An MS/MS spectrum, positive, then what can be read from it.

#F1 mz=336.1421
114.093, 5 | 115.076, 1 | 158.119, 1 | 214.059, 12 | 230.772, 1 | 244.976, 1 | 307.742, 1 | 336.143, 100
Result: Tentative composition C16H19N5NaO2+. A better scan would help confirm this. Observed at 1.5 min.
Annotated peaks: 114.093 C6H12NO+; 115.076 C6H11O2+; 158.119 C8H16NO2+ (loss of C8H3N4Na); 214.059 C9H9N3NaO2+ (loss of C7H10N2); 336.143 C16H19N5NaO2+ (precursor)

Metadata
Sample origin: Homo sapiens
Instrument: Q Exactive
Study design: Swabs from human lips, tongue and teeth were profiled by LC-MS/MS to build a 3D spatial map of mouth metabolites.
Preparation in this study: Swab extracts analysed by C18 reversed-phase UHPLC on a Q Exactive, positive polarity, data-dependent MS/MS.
Material: mouth swab
Method: C18 RP-UHPLC, Q Exactive, positive mode
Project: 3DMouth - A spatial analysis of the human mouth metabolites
